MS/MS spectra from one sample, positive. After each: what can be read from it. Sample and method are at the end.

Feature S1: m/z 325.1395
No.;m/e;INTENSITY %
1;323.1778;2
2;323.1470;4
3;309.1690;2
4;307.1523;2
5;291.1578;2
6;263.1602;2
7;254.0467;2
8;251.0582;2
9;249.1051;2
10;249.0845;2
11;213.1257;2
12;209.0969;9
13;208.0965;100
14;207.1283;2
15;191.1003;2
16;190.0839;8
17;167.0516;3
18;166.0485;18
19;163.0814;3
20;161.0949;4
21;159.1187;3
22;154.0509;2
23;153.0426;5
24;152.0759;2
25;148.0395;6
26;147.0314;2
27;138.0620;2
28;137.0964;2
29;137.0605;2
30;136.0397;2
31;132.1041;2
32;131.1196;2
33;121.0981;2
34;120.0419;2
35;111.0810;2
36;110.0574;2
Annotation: Best ion formula, uncertain: C15H21N2O6+. (p = 0.77). Retention time: 3.1 min.
Peak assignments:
- m/z 148.0395 C8H6NO2+
- m/z 208.0965 C11H14NO3+
Possible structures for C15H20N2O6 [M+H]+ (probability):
- CC(NC(=O)C(Nc1cc(C(=O)O)ccc1O)C(C)C)C(=O)O (in silico) 0.17
- other 0.83

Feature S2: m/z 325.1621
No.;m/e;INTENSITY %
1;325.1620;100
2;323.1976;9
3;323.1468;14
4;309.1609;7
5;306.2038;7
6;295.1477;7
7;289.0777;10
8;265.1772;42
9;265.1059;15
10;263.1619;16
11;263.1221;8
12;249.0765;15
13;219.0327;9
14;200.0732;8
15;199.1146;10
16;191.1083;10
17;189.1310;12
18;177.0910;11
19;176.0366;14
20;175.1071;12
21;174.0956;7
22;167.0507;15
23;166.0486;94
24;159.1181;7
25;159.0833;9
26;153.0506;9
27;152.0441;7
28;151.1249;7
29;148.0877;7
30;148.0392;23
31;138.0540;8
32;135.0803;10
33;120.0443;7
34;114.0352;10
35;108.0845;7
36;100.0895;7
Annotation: Best ion formula, uncertain: C15H26NaO6+. A better scan would help confirm this. Retention time: 3.1 min.

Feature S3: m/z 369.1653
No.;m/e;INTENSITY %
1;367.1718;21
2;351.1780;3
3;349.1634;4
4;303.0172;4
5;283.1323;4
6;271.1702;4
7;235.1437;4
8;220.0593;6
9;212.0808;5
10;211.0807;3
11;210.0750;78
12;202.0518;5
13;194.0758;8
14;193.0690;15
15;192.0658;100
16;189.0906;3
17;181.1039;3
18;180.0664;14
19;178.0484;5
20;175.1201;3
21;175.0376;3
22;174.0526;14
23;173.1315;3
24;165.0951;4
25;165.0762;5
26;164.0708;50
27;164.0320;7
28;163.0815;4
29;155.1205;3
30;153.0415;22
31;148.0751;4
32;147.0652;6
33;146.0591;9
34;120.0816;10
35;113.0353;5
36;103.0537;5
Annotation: Likely formula C17H24N2O7 ([M+H]+, ion C17H25N2O7+). (p = 0.73). Retention time: 3.1 min.
Peak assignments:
- m/z 103.0537 C8H7+
- m/z 113.0353 C4H5N2O2+
- m/z 120.0816 C8H10N+
- m/z 146.0591 C9H8NO+
- m/z 147.0652 C6H11O4+
- m/z 153.0415 C7H7NO3+•
- m/z 164.0708 C9H10NO2+
- m/z 192.0658 C10H10NO3+
- m/z 210.0750 C10H12NO4+
- m/z 220.0593 C11H10NO4+
- m/z 235.1437 C13H19N2O2+

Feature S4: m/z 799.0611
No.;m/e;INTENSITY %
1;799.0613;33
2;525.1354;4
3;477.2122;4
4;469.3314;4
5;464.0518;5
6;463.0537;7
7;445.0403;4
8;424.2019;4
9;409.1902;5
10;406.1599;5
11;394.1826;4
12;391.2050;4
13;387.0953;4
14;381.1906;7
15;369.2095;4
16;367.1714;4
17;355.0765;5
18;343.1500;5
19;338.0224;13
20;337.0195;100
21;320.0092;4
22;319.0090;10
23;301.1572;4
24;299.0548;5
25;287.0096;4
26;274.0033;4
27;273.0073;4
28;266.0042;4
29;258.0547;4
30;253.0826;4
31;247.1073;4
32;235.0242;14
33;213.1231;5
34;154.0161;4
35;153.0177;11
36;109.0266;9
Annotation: Best ion formula, uncertain: C34H23O23+. A better scan would help confirm this. (p = 0.81). Retention time: 3.2 min.
Peak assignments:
- m/z 153.0177 C7H5O4+
- m/z 235.0242 C11H7O6+
- m/z 273.0073 C6H9O12+
- m/z 299.0548 C16H11O6+
- m/z 337.0195 C14H9O10+
- m/z 799.0613 C34H23O23+ precursor

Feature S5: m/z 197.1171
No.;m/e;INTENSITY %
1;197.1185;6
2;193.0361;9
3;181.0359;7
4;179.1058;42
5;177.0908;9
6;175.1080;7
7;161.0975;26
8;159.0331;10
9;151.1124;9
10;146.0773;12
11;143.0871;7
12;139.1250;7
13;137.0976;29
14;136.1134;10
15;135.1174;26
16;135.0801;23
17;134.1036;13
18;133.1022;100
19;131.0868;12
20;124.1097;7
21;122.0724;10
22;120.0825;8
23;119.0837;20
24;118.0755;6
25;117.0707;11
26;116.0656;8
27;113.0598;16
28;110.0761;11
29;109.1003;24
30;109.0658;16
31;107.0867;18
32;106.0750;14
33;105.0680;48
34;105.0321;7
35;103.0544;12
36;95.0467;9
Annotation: The ion is C11H17O3+. Possibly formed in the source. Retention time: 3.1 min.

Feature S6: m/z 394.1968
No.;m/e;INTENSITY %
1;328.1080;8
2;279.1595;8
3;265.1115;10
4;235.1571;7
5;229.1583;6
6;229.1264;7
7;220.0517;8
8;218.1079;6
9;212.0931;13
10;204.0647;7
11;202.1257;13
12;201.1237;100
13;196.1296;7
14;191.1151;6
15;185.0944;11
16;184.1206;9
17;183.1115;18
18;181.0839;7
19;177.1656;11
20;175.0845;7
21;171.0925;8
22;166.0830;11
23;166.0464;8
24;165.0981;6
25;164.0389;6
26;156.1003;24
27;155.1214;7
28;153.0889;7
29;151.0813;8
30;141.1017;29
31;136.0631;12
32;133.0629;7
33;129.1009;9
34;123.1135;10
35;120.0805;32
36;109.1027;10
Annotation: Likely formula C19H27N3O6 ([M+H]+, ion C19H28N3O6+). (p = 0.87). Retention time: 3.1 min.
Peak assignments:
- m/z 120.0805 C8H10N+
- m/z 136.0631 C7H8N2O+•
- m/z 141.1017 C7H13N2O+
- m/z 166.0464 C3H8N3O5+
- m/z 166.0830 C4H12N3O4+
- m/z 171.0925 C11H11N2+
- m/z 185.0944 C11H11N3+•
- m/z 196.1296 C6H18N3O4+
- m/z 201.1237 C9H17N2O3+
- m/z 204.0647 C11H10NO3+
- m/z 229.1583 C16H21O+
- m/z 279.1595 C16H23O4+
Possible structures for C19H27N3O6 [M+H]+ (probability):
- Asp-Leu-Phe, CC(C)CC(NC(=O)C(N)CC(=O)O)C(=O)NC(Cc1ccccc1)C(=O)O 0.14
- Asp-Ile-Phe, CCC(C)C(NC(=O)C(N)CC(=O)O)C(=O)NC(Cc1ccccc1)C(=O)O 0.09
- Glu-Val-Phe, CC(C)C(NC(=O)C(N)CCC(=O)O)C(=O)NC(Cc1ccccc1)C(=O)O 0.05
- Leu-Asp-Phe, CC(C)CC(N)C(=O)NC(CC(=O)O)C(=O)NC(Cc1ccccc1)C(=O)O 0.04
- other 0.68

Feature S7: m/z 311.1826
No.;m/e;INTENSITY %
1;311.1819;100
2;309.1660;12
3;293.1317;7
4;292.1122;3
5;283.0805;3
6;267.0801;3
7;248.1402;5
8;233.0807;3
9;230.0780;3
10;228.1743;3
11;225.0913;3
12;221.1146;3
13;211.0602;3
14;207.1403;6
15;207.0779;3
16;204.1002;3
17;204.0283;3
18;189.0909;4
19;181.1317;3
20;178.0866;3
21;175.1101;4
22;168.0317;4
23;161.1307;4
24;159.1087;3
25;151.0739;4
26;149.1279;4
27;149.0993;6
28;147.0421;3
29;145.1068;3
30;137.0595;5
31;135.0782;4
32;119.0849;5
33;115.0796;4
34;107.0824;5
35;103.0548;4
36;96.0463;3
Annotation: Low-mass fragments fit 149.1279 C6H17N2O2+, 119.0849 C9H11+, 103.0548 C8H7+. No confident formula. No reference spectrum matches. Retention time: 3.1 min.

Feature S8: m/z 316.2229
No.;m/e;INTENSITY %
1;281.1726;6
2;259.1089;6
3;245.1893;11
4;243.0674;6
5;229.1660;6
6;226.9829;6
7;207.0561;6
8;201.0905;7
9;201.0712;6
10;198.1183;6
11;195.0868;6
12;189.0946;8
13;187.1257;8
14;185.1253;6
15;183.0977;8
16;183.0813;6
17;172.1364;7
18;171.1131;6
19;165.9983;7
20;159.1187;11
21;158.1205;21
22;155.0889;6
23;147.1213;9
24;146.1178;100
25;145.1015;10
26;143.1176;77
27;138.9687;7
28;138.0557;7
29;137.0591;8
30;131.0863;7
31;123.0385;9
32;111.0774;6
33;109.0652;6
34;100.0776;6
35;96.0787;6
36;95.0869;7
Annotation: Best ion formula, uncertain: C15H30N3O4+. (p = 0.58). Retention time: 3.1 min.
Peak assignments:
- m/z 109.0652 C7H9O+
- m/z 131.0863 C10H11+
- m/z 137.0591 C8H9O2+
- m/z 138.0557 C7H8NO2+
- m/z 143.1176 C7H15N2O+
- m/z 145.1015 C11H13+
- m/z 146.1178 C7H16NO2+
- m/z 171.1131 C8H15N2O2+
- m/z 245.1893 C15H23N3+•

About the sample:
Sample origin: Atta texana
Mass spectrometer: maXis
This injection: material: fungus garden; extract: dichloromethane-methanol (2:1); method: C18 reversed phase LC, maXis Q-TOF, ESI positive; setting: fungus garden layer A
Study: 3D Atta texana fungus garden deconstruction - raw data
Keywords: Atta texana, Fungus-growing Atta texana
Accession: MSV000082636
